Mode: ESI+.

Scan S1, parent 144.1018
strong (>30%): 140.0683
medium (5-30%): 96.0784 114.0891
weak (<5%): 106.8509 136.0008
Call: The ion is C7H14NO2+. Much of the strong signal is not assigned to this ion.

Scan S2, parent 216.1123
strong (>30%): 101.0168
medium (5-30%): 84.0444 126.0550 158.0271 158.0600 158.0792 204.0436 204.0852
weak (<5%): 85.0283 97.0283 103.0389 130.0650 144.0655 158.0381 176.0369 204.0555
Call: Low-mass fragments fit 84.0444 C4H6NO+. Formula: undetermined. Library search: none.

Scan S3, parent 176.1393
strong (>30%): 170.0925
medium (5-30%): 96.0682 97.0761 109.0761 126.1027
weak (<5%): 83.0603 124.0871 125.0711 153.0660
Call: Formula: undetermined. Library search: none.

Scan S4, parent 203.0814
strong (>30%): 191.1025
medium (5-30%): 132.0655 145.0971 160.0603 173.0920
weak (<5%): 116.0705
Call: Formula: undetermined. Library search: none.

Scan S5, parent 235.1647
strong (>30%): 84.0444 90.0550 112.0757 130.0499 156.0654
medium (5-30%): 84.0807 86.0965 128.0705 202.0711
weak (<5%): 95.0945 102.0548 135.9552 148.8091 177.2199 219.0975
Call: Low-mass fragments fit 90.0550 C3H8NO2+, 86.0965 C5H12N+, 84.0807 C5H10N+. Often a marker: 86.0965 (leucine or isoleucine immonium); isomers are possible. Candidate ion formulas, none certain: C10H23N2O4+ (score 0.41, explains 58%). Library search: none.

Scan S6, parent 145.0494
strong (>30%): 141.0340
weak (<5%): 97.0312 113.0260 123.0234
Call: Tentative composition C6H9O4+. Much of the strong signal is not assigned to this ion.

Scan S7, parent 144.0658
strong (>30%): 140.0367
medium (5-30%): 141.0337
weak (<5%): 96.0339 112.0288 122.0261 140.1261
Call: Tentative composition C6H10NO3+. Much of the strong signal is not assigned to this ion.

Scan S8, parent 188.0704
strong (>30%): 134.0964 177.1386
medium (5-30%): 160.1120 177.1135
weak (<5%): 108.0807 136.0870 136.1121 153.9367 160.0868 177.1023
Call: Formula: undetermined. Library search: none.

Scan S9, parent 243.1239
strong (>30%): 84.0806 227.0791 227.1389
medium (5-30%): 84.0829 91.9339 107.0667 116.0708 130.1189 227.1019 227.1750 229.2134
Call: Low-mass fragments fit 84.0806 C5H10N+. Often a marker: 84.0806 (lysine or pipecolate immonium); isomers are possible. Formula: undetermined. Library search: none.

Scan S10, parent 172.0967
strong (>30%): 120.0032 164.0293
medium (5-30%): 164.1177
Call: Tentative composition C8H14NO3+. Much of the strong signal is not assigned to this ion.

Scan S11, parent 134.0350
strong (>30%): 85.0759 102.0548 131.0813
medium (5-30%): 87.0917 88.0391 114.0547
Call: Formula: undetermined. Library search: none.

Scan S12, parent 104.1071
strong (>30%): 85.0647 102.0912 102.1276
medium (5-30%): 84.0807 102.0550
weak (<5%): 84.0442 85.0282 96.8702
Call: Tentative composition C5H14NO+. Much of the strong signal is not assigned to this ion.

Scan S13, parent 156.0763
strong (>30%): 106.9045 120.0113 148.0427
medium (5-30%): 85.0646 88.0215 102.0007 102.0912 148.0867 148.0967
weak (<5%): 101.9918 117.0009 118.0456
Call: Tentative composition C6H10N3O2+. Much of the strong signal is not assigned to this ion.

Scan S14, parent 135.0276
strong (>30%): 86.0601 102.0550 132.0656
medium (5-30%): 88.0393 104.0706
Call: Formula: undetermined. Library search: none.

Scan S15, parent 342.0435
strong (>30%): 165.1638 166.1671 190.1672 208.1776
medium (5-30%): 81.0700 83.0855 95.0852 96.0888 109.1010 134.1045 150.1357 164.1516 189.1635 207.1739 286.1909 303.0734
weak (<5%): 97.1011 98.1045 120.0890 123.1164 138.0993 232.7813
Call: Low-mass fragments fit 109.1010 C8H13+, 95.0852 C7H11+, 83.0855 C6H11+, 81.0700 C6H9+. Formula: undetermined. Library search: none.
